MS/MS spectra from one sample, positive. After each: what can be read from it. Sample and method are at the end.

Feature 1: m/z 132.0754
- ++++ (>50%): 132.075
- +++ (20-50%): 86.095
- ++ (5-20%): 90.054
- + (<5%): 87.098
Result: The ion is C4H10N3O2+. Elutes at 17 s.

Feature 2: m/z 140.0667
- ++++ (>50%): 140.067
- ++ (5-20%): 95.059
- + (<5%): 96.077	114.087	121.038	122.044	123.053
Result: Tentative composition C5H11NNaO2+. This ion alone may not settle the call. Elutes at 18 s.

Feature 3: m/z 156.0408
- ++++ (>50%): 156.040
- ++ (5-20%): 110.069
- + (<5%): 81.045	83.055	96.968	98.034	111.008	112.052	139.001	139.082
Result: Small ions: 111.008 C5H3O3+, 81.045 C4H5N2+. No formula scored well. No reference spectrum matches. Elutes at 18 s.

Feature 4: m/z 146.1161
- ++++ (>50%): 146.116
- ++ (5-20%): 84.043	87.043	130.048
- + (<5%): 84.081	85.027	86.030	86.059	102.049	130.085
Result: The ion is C7H16NO2+. Estimated probability 1.00. Elutes at 19 s.
Fragment ions: m/z 84.043 C4H6NO+ loss of C3H10O | m/z 84.081 C5H10N+ loss of C2H6O2 | m/z 86.059 C4H8NO+ loss of C3H8O | m/z 87.043 C4H7O2+ loss of C3H9N | m/z 130.085 C6H12NO2+ loss of CH4 | m/z 146.116 C7H16NO2+ (precursor)

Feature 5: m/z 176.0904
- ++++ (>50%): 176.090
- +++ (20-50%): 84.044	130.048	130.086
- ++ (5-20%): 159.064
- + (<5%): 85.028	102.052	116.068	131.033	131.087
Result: [M+H]+ of C7H13NO4, probably Poly(gamma-ethyl L-glutamate), CCOC(=O)CCC(N)C(=O)O. Estimated probability 0.75. Elutes at 22 s.
Candidates for C7H13NO4 [M+H]+, with the chance of each: Poly(gamma-ethyl L-glutamate), CCOC(=O)CCC(N)C(=O)O: 75% | something else: 25%
Fragment ions: m/z 84.044 C4H6NO+ loss of C3H8O3 | m/z 85.028 C4H5O2+ loss of C3H9NO2 | m/z 130.048 C5H8NO3+ loss of C2H6O | m/z 130.086 C6H12NO2+ loss of CH2O2 | m/z 131.033 C5H7O4+ loss of C2H7N | m/z 159.064 C7H11O4+ loss of NH3 | m/z 176.090 C7H14NO4+ (precursor)

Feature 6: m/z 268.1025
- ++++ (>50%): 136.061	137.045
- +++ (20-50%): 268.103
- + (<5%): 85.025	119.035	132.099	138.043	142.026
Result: [M+H]+ of C10H13N5O4, probably Adenosine, Nc1ncnc2c1ncn2C1OC(CO)C(O)C1O. Class: Purine nucleosides. Estimated probability 0.81. Elutes at 22 s.
Candidates for C10H13N5O4 [M+H]+, with the chance of each: Adenosine, Nc1ncnc2c1ncn2C1OC(CO)C(O)C1O: 81% | something else: 19%
Fragment ions: m/z 136.061 C5H6N5+ protonated adenine | m/z 137.045 C5H5N4O+ | m/z 268.103 C10H14N5O4+ (precursor)

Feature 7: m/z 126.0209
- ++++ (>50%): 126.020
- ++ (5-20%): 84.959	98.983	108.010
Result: C2H7NO3S, seen as [M+H]+; assigned to Taurine, NCCS(=O)(=O)O. Elutes at 26 s.

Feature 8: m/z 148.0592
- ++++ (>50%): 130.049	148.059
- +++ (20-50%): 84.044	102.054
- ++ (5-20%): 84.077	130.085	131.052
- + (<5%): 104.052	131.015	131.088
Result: Tentatively glutamic acid, NC(CCC(=O)O)C(=O)O (C5H9NO4, [M+H]+). Class: Carboxylic acids and derivatives. A better scan would help confirm this. Estimated probability 0.63. Elutes at 29 s.
Candidates for C5H9NO4 [M+H]+, with the chance of each: glutamic acid, NC(CCC(=O)O)C(=O)O: 63% | something else: 37%
Fragment ions: m/z 84.044 C4H6NO+ loss of CH2O2 + H2O | m/z 102.054 C4H8NO2+ loss of CH2O2 | m/z 130.049 C5H8NO3+ loss of H2O | m/z 148.059 C5H10NO4+ (precursor)

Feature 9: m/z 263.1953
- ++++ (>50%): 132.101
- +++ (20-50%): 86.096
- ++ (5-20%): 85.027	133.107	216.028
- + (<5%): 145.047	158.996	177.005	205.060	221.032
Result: The ion is C12H27N2O4+. A better scan would help confirm this. Estimated probability 0.98. Elutes at 37 s.
Fragment ions: m/z 85.027 C4H5O2+ | m/z 86.096 C5H12N+ | m/z 132.101 C6H14NO2+

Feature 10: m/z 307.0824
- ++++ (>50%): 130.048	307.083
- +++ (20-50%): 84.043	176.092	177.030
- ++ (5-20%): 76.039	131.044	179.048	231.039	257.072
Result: Small ions: 76.039 C2H6NO2+. No formula scored well. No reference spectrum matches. Elutes at 37 s.

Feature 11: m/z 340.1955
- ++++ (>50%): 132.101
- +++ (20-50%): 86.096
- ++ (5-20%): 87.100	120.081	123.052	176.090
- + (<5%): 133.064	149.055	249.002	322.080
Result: Small ions: 120.081 C8H10N+, 86.096 C5H12N+. Often a marker: 86.096 (leucine or isoleucine immonium); isomers are possible. Ranked ion formulas (unconfirmed): C14H30NO8+ 0.24. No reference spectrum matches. Elutes at 38 s.

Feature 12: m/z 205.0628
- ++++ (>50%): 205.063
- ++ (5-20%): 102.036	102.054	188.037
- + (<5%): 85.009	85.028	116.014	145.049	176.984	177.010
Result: Ion C7H13N2O3S+, likely [M+H]+ of C7H12N2O3S; structure open. Class: Carboxylic acids and derivatives. Estimated probability 0.86. Elutes at 41 s.
Candidates for C7H12N2O3S [M+H]+, with the chance of each: 2-[(2-methyl-1,3-thiazolidine-4-carbonyl)amino]acetic acid, CC1NC(C(=O)NCC(=O)O)CS1: 32% | something else: 68%
Fragment ions: m/z 85.009 C4H5S+ | m/z 85.028 C4H5O2+ | m/z 102.036 C4H8NS+ | m/z 102.054 C4H8NO2+ | m/z 188.037 C7H10NO3S+ loss of NH3 | m/z 205.063 C7H13N2O3S+ (precursor)

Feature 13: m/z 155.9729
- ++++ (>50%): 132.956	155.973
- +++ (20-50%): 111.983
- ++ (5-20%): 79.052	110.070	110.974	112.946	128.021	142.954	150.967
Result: Likely inorganic or metal-containing ion. Estimated probability 0.80. Elutes at 45 s.

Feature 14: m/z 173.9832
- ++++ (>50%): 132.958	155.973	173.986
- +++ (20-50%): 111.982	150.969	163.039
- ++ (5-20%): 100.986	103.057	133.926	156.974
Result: Likely inorganic or metal-containing ion. A better scan would help confirm this. Estimated probability 0.76. Elutes at 47 s.

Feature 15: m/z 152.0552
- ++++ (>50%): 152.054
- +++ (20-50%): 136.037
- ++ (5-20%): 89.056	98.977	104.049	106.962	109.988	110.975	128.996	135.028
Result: Tentative composition C5H6N5O+. A better scan would help confirm this. Elutes at 49 s.

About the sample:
Source: Mus musculus
Mass spectrometer: maXis
Dataset: CalTech murine model autism study
Tags: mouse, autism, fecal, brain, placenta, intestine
